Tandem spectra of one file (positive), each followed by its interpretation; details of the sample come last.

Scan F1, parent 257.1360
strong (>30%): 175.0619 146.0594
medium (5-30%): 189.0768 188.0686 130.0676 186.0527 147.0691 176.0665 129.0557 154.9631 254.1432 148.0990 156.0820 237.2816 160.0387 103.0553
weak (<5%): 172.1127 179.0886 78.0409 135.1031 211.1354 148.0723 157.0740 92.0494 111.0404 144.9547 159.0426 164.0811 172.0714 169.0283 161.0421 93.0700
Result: Fragments with one fitting formula: 103.0553 C8H7+. No confident formula. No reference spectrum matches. Retention time: 10.0 min.

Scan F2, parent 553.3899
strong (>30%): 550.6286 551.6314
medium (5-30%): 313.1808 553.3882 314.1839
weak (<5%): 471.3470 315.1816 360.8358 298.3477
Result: Ion formula probably C30H58NaO5S+. A better scan would help confirm this. Some main peaks are unassigned, so the spectrum may be mixed. Retention time: 10.1 min.

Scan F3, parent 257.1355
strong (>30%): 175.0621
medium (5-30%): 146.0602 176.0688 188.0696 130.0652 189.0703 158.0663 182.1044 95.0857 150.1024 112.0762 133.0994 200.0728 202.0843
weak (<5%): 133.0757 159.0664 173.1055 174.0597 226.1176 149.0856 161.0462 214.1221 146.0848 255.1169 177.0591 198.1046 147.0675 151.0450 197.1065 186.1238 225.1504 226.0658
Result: Fragments with one fitting formula: 150.1024 C8H12N3+, 130.0652 C9H8N+, 95.0857 C7H11+. No confident formula. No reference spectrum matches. Retention time: 10.1 min.

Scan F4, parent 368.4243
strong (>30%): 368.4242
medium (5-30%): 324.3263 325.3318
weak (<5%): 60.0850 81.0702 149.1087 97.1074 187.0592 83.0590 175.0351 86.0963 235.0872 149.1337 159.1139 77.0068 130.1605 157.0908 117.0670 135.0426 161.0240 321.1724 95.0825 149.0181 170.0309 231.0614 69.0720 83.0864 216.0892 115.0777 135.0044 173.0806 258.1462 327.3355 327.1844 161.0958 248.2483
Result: Fragments with one fitting formula: 86.0963 C5H12N+, 81.0702 C6H9+. No confident formula. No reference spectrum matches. Retention time: 10.2 min.

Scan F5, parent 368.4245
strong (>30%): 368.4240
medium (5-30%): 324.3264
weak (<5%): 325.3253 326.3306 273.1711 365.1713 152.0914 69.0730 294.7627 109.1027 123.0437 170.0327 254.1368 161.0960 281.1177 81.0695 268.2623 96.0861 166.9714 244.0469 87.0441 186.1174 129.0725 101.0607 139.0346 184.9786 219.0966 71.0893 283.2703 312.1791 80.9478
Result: Ion formula probably C25H54N+. Retention time: 10.2 min.

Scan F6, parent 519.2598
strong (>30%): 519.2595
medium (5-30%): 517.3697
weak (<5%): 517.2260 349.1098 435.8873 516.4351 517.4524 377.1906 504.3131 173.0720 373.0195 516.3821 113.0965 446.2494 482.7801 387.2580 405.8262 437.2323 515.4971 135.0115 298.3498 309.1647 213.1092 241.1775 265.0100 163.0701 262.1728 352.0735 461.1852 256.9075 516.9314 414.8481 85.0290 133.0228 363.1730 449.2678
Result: Fragments with one fitting formula: 113.0965 C7H13O+, 85.0290 C4H5O2+. No confident formula. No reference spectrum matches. Retention time: 10.2 min.

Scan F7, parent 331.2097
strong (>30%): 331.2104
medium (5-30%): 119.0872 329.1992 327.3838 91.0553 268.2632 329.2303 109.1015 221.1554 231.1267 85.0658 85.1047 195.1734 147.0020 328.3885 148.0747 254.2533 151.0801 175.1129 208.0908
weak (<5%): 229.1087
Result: Fragments with one fitting formula: 109.1015 C8H13+, 91.0553 C7H7+, 85.0658 C5H9O+. Possible markers: 91.0553 (benzyl or tropylium). No confident formula. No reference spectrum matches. Retention time: 10.4 min.

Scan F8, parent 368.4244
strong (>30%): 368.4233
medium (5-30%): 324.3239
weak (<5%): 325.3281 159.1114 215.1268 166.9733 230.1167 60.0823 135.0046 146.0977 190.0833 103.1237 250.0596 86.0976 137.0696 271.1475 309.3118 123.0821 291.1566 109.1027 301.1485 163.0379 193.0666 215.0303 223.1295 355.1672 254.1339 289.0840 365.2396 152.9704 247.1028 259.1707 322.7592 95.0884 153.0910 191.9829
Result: Ion formula probably C25H54N+. Retention time: 10.5 min.

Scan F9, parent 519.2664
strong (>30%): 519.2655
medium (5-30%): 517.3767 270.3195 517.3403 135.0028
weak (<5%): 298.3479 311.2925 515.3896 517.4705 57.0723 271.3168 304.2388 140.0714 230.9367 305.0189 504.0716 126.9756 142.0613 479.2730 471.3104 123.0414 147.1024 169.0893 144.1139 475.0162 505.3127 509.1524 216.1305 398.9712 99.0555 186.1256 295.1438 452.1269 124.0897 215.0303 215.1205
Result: Fragments with one fitting formula: 147.1024 C7H15O3+, 140.0714 C7H10NO2+, 99.0555 C4H7N2O+. No confident formula. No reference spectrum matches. Retention time: 10.6 min.

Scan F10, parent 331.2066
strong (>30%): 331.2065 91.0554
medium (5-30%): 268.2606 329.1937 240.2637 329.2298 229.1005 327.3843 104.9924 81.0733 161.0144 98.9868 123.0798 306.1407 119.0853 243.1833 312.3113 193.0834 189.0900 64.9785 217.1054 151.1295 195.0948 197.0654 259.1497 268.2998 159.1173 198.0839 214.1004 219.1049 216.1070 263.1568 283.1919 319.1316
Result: Fragments with one fitting formula: 159.1173 C12H15+, 119.0853 C9H11+. No confident formula. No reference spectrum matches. Retention time: 10.7 min.

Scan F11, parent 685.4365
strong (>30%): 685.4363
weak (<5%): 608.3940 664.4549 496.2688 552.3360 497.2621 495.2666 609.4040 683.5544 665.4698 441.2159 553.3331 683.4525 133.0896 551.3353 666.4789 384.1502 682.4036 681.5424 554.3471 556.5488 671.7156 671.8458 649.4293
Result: Ion formula probably C42H63NaO4P+. This ion alone may not settle the call. Retention time: 10.7 min.

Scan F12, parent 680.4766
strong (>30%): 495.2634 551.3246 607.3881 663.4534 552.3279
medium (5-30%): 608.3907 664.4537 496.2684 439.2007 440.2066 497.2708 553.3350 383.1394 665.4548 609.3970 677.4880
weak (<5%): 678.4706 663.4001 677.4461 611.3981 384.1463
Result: Ion formula probably C42H67NO4P+. Class: Organic phosphoric acids and derivatives. Retention time: 10.8 min.
Peak assignments: 383.1394: C22H24O4P+ | 495.2634: C30H40O4P+ | 607.3881: C38H56O4P+ (loss of C4H11N) | 663.4534: C42H64O4P+ (loss of NH3) | 664.4537: C41H63NO4P+ (loss of CH4)

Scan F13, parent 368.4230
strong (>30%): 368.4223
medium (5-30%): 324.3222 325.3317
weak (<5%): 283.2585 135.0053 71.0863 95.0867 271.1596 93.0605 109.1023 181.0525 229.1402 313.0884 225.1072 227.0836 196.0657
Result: Fragments with one fitting formula: 109.1023 C8H13+, 95.0867 C7H11+, 71.0863 C5H11+. No confident formula. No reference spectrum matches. Retention time: 10.8 min.

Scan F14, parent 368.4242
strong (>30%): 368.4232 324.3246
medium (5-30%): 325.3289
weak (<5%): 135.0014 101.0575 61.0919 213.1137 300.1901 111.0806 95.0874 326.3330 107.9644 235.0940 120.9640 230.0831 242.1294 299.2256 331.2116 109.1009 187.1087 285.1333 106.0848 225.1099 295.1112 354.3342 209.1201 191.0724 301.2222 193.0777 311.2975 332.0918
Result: Ion formula probably C25H54N+. Retention time: 11.0 min.

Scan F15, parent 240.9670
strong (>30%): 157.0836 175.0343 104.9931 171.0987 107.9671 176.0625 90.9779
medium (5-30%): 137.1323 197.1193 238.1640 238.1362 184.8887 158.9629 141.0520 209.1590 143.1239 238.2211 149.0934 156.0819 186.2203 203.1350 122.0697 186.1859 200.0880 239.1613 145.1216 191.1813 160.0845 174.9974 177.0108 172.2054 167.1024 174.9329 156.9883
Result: No confident formula. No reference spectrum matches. Retention time: 11.1 min.

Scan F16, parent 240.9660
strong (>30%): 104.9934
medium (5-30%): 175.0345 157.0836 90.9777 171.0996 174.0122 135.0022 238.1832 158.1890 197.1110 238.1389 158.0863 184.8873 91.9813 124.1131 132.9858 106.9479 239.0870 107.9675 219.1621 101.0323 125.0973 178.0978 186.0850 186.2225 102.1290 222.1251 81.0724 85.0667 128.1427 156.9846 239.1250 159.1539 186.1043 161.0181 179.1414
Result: No confident formula. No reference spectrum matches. Retention time: 11.3 min.

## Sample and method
Species: Pseudomonas aeruginosa
MS platform: maXis
This injection: method: Bruker maXis LC-MS/MS; strain: PA14
Dataset: MIMB Feature Based Molecular Networking for Metabolite Annotation Sample Data
